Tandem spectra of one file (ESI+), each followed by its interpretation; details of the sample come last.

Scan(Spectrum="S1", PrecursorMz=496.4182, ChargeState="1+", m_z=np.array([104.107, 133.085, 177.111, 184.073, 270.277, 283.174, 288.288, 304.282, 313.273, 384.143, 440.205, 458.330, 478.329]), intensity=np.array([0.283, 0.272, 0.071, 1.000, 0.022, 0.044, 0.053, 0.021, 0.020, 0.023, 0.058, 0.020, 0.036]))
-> Small ions: 133.085 C6H13O3+, 104.107 C5H14NO+. Often a marker: 133.085 (polyethylene glycol unit), 104.107 (choline); isomers are possible. It comes off at 1260 s.

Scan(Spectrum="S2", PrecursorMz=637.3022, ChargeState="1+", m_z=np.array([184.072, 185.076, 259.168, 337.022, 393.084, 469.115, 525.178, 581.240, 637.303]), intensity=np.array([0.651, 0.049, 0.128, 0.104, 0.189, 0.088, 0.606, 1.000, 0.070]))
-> Ranked ion formulas (unconfirmed): C28H46N4NaO11+ 0.10. Mass differences fit C4H8 to 581.240. It comes off at 1267 s.

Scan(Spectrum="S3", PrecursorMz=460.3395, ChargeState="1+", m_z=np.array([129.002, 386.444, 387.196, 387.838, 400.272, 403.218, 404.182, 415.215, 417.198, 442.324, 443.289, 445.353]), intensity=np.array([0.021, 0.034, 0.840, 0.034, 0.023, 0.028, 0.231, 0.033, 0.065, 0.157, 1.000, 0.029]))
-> Tentative composition C28H46NO4+. This scan alone may not settle the call. Much of the strong signal is not assigned to this ion. It comes off at 1272 s.

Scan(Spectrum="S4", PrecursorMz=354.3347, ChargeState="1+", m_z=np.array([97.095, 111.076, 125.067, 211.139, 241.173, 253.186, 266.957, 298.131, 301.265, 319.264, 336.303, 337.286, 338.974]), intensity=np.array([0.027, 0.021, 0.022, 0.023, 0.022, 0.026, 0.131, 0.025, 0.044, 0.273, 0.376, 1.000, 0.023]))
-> Tentative composition C22H44NO2+. This scan alone may not settle the call. Much of the strong signal is not assigned to this ion. It comes off at 1273 s.

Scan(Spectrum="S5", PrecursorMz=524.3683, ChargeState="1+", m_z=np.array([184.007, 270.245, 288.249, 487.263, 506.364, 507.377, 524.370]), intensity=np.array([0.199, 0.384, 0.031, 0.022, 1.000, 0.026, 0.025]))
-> Tentative composition C26H55NO7P+. It comes off at 1278 s.

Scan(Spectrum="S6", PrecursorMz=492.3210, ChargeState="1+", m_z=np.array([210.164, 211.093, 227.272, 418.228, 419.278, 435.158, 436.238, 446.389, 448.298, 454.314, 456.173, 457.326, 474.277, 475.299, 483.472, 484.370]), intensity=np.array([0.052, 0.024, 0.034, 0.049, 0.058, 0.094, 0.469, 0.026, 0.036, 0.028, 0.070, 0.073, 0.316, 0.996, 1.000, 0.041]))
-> Tentative composition C28H47NO4P+. Another ion of the same compound would help confirm this. Much of the strong signal is not assigned to this ion. It comes off at 1281 s.

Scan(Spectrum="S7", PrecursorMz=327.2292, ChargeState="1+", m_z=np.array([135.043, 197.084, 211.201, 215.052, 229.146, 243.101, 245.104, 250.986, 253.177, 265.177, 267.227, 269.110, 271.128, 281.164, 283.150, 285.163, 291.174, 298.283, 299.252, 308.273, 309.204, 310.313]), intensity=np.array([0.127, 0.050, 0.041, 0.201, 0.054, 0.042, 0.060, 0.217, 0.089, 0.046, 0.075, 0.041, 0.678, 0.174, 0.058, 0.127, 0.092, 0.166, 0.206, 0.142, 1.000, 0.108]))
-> Tentative composition C22H31O2+. This scan alone may not settle the call. Much of the strong signal is not assigned to this ion. It comes off at 1283 s.

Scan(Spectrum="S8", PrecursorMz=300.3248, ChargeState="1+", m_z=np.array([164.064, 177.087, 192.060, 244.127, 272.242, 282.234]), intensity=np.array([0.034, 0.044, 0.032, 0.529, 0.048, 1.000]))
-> Ion formula C19H42NO+; adduct and structure open. This scan alone may not settle the call. Much of the strong signal is not assigned to this ion. It comes off at 1285 s.

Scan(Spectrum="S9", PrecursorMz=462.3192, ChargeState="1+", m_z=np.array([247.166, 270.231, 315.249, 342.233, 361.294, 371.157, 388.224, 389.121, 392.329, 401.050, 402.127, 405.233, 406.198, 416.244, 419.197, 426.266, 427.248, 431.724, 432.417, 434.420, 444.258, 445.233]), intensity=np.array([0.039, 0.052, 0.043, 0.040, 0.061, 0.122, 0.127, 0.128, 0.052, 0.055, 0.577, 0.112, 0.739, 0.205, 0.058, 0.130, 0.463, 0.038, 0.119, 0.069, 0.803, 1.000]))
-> Ion formula C27H44NO5+; adduct and structure open. This scan alone may not settle the call. Much of the strong signal is not assigned to this ion. It comes off at 1288 s.

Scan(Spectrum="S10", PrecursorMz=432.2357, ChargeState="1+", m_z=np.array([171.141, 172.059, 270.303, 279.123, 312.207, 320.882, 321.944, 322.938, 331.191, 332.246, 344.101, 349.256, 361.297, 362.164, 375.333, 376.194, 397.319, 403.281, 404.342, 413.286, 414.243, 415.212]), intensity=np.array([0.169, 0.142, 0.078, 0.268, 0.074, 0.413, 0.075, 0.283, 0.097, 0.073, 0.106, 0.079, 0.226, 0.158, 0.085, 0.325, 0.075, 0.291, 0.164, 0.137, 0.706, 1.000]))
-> Tentative composition C24H34NO6+. It comes off at 1289 s.

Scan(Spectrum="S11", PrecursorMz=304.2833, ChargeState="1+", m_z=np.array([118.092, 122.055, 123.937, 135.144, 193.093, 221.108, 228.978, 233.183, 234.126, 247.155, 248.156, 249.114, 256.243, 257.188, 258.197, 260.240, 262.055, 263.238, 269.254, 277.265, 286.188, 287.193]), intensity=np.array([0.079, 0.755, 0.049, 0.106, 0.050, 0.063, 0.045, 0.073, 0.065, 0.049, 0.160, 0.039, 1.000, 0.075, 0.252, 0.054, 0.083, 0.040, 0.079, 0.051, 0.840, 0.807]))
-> Ion formula C17H38NO3+; adduct and structure open. This scan alone may not settle the call. Much of the strong signal is not assigned to this ion. It comes off at 1290 s.

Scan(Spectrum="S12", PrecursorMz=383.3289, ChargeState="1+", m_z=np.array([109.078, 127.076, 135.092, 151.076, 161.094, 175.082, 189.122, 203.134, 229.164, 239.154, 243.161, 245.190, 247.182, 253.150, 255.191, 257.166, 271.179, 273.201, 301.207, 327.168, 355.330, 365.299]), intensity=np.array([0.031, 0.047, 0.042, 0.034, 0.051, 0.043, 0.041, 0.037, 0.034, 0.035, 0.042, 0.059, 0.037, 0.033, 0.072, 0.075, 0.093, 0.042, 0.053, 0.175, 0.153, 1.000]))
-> Ion formula C27H43O+; adduct and structure open. This scan alone may not settle the call. Much of the strong signal is not assigned to this ion. It comes off at 1302 s.

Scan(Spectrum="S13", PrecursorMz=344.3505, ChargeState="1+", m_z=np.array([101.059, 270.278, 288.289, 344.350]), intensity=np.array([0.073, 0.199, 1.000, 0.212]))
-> Tentative composition C21H46NO2+. It comes off at 1306 s.
Peak formulas, by exact mass: 344.350 C21H46NO2+ (precursor); 288.289 C17H38NO2+ (C4H8 lost); 270.278 C17H36NO+ (C4H10O lost); 101.059 C5H9O2+

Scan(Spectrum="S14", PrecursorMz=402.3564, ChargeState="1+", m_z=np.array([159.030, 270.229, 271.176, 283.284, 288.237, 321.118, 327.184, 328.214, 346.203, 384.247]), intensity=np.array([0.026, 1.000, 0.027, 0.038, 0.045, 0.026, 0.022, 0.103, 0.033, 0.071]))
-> Tentative composition C23H48NO4+. This scan alone may not settle the call. Much of the strong signal is not assigned to this ion. It comes off at 1314 s.

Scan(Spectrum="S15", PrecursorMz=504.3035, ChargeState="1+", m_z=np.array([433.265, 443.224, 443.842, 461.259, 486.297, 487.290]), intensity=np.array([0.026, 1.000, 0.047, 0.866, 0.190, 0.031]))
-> Ion formula C23H48NNaO7P+; adduct and structure open. This scan alone may not settle the call. Much of the strong signal is not assigned to this ion. It comes off at 1322 s.

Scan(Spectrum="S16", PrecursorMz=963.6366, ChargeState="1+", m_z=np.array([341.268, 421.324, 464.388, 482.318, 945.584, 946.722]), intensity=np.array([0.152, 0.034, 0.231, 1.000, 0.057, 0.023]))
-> Tentative composition C46H97N2O14P2+. This scan alone may not settle the call. It comes off at 1324 s.
Peak formulas, by exact mass: 341.268 C20H37O4+

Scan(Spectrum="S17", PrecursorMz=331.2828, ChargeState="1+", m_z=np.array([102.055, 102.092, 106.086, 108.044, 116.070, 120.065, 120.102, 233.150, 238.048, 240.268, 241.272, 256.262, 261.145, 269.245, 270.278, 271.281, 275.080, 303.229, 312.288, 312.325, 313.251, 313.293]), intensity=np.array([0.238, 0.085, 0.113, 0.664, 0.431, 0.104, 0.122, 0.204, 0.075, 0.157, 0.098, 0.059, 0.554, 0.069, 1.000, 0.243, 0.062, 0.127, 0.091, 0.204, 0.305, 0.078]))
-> Tentative composition C19H39O4+. This scan alone may not settle the call. It comes off at 1332 s.

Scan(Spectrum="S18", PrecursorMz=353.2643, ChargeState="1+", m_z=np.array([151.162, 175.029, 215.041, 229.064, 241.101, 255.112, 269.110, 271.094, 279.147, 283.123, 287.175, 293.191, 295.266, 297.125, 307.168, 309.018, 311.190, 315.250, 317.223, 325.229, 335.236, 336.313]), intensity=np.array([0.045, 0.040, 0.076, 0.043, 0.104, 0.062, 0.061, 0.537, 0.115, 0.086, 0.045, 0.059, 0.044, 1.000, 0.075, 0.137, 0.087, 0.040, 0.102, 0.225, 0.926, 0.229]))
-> Tentative composition C19H38NaO4+. Another ion of the same compound would help confirm this. Much of the strong signal is not assigned to this ion. It comes off at 1335 s.

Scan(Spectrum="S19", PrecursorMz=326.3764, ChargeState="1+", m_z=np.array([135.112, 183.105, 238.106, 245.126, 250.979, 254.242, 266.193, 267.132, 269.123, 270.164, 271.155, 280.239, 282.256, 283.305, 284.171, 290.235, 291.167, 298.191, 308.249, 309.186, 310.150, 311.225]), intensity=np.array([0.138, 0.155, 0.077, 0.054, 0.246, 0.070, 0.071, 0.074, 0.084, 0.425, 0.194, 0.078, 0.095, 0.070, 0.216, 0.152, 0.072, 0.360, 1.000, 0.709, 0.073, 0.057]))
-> Tentative composition C22H48N+. It comes off at 1342 s.

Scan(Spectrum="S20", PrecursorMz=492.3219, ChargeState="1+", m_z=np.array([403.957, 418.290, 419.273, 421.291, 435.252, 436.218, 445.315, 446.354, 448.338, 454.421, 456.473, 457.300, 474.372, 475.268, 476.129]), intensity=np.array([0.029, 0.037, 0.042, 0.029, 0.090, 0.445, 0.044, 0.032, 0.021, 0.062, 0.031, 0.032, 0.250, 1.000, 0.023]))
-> Tentative composition C28H47NO4P+. Another ion of the same compound would help confirm this. Much of the strong signal is not assigned to this ion. It comes off at 1346 s.

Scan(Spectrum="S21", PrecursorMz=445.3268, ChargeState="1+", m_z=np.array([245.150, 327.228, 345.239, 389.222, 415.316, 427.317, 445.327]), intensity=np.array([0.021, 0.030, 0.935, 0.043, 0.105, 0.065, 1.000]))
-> Ranked ion formulas (unconfirmed): C26H46NaO4+ 0.27. Mass differences fit CH2O to 415.316. It comes off at 1373 s.

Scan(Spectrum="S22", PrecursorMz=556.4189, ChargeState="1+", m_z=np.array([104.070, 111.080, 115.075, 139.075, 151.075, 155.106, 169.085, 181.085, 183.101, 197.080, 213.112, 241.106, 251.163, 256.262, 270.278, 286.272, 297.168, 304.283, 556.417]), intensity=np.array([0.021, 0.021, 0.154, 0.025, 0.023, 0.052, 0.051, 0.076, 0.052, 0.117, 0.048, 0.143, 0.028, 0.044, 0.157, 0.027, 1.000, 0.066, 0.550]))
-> Tentative composition C31H58NO7+. It comes off at 1377 s.
Peak formulas, by exact mass: 556.417 C31H58NO7+ (precursor); 304.283 C17H38NO3+; 297.168 C16H25O5+; 270.278 C17H36NO+; 256.262 C16H34NO+; 241.106 C12H17O5+; 213.112 C11H17O4+; 197.080 C10H13O4+; 183.101 C10H15O3+; 181.085 C10H13O3+; 169.085 C9H13O3+; 155.106 C9H15O2+; 115.075 C6H11O2+

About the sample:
Source: Homo sapiens
Acquired on: LTQ Orbitrap Velos
Preparation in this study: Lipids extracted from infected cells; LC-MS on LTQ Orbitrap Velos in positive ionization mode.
Sample: dose: MOI 5; strain: 2B4; time: 60 h post-infection; treatment: icSARS-CoV delta ORF6 mutant infection; method: lipidomics, positive ionization, LTQ Orbitrap Velos; material: cells
Study: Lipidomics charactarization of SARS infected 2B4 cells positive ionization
